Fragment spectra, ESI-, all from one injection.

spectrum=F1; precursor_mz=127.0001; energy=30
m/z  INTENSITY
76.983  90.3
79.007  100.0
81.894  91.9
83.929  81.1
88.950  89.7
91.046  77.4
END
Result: Likely inorganic or metal-containing ion. Retention time: 12.5 min.

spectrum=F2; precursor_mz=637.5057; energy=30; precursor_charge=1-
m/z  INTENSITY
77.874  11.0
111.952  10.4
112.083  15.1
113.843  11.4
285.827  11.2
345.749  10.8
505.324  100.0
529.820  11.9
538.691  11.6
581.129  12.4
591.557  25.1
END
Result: Likely inorganic or metal-containing ion. Retention time: 6.2 min.

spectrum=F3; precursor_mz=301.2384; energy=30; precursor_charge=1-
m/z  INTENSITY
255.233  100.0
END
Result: Best ion formula, uncertain: C17H33O4-. Retention time: 2.3 min.

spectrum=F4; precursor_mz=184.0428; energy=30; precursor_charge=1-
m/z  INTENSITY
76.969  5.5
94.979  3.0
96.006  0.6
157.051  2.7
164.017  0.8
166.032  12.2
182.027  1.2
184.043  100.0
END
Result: Mass differences fit H2O to 166.032. Retention time: 8.4 min.

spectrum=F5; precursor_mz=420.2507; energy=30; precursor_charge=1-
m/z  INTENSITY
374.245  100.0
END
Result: Best ion formula, uncertain: C22H34N3O5-. This scan alone may not settle the call. Retention time: 0.6 min.

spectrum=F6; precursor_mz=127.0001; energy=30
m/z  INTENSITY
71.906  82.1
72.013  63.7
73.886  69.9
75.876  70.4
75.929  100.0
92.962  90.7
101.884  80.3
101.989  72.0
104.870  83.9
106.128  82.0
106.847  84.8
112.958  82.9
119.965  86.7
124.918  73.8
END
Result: Likely inorganic or metal-containing ion. Retention time: 0.8 min.

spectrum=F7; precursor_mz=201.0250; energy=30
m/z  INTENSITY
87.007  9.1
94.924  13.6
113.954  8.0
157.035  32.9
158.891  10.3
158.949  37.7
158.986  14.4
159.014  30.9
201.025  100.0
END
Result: Likely inorganic or metal-containing ion. Retention time: 7.3 min.

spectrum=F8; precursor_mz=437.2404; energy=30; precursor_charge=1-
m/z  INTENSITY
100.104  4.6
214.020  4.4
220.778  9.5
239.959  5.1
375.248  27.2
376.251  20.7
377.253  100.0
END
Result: Ranked ion formulas (unconfirmed): C20H37O10- 0.28. Retention time: 0.6 min.

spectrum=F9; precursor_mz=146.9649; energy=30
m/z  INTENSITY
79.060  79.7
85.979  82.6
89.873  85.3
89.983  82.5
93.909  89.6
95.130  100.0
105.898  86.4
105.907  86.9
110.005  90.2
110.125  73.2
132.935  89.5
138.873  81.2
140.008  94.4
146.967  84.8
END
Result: Likely inorganic or metal-containing ion. Retention time: 1.3 min.

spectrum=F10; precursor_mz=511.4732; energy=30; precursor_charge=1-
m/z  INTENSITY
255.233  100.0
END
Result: Best ion formula, uncertain: C32H63O4-. Retention time: 2.3 min.

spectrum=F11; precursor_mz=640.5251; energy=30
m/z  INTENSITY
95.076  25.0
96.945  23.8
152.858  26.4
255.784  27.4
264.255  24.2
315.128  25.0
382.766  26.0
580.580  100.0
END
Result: Likely inorganic or metal-containing ion. The spectrum may be mixed. Retention time: 6.8 min.

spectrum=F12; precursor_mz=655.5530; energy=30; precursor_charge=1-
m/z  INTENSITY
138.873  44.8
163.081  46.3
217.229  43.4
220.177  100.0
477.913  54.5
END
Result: Best ion formula, uncertain: C39H75O7-. Some main peaks are unassigned, so the spectrum may be mixed. Retention time: 7.4 min.

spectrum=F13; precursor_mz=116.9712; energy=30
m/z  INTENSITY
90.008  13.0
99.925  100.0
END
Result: Likely inorganic or metal-containing ion. The spectrum may be mixed. Retention time: 2.0 min.

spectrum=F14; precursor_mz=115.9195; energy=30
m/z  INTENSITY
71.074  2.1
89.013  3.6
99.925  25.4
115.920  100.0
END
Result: Likely inorganic or metal-containing ion. This scan alone may not settle the call. Retention time: 12.0 min.

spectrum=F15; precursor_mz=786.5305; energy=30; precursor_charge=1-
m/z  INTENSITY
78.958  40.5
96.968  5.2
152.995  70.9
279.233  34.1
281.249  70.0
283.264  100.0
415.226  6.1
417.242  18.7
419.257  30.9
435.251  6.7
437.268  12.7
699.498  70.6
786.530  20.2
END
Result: Best ion formula, uncertain: C40H78NNaO10P-. Another ion of the same compound would help confirm this. Retention time: 4.7 min.

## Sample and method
Organism: Homo sapiens
Instrument: Thermo Q Exactive HF hybrid Orbitrap
This injection: time: 6 days; mass range: lowmz; material: iPSC-derived cardiomyocytes; genotype: HADHA mutant; method: reversed phase C18, negative mode; treatment: fatty acid supplementation
Project: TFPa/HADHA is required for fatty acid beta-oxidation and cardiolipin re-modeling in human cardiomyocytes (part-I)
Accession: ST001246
